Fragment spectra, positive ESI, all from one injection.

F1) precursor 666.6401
252.2678|42 "C17H34N+"
253.2720|23
264.2692|100 "C18H34N+"
265.2724|35
282.2769|20
292.2999|12 "C20H38N+"
311.3003|9
384.3838|10 "C24H50NO2+"
495.2650|14
649.6340|9
Interpretation: C42H84NO4+; most likely C42H83NO4 as [M+H]+. No structure assigned. Likely class: Sphingolipids. Retention time: 10.9 min.

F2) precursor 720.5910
184.0725|42
454.5001|10 "C30H64NO+"
509.5168|9
577.5181|100 "C37H69O4+"
578.5197|28
578.5709|11
579.5211|22
605.5455|11 "C39H73O4+"
718.8108|15
720.5865|15 "C40H83NO7P+ (precursor)"
Interpretation: Ion formula probably C40H83NO7P+. Likely class: Glycerophospholipids. Retention time: 12.4 min.

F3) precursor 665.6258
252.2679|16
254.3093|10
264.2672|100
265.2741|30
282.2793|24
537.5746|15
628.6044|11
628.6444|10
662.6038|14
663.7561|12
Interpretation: Ion formula probably C42H82NO4+. The selected precursor is its M+1 isotope peak. Retention time: 11.5 min.

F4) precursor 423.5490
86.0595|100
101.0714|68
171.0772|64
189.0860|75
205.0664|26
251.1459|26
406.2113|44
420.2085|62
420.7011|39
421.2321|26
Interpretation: Low-mass fragments fit 101.0714 C4H9N2O+, 86.0595 C4H8NO+. Retention time: 2.8 min.

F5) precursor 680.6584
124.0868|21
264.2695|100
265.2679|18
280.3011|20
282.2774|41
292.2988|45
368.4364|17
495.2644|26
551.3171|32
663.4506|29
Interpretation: Ion formula probably C43H86NO4+. A better scan would help confirm this. Some main peaks are unassigned, so the spectrum may be mixed. Retention time: 10.8 min.

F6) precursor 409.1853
95.0819|13
122.0510|13
136.0837|13
188.0693|100
189.0662|15 "C10H9N2O2+"
190.0832|13 "C6H12N3O4+"
205.0981|26 "C11H13N2O2+"
250.0573|15
324.8879|12
407.3261|11
Interpretation: Ion formula C22H25N4O4+; adduct and structure open. A better scan would help confirm this. Retention time: 2.6 min.
Chance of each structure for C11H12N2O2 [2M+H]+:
Tryptophan, NC(Cc1c[nH]c2ccccc12)C(=O)O (0.30)
3-amino-3-(1H-indol-3-yl)propanoic acid, NC(CC(=O)O)c1c[nH]c2ccccc12 (0.03)
other (0.67)

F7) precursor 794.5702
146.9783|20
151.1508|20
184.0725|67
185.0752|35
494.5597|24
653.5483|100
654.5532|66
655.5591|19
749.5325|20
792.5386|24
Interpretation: Ion formula C45H81NO8P+; adduct and structure open. Retention time: 11.3 min.

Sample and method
Study organism: Pseudomonas aeruginosa group
Mass spectrometer: maXis
Setting: pH 5
Material: sputum culture in artificial CF medium
Study: WinCF pH Experiments
Accession: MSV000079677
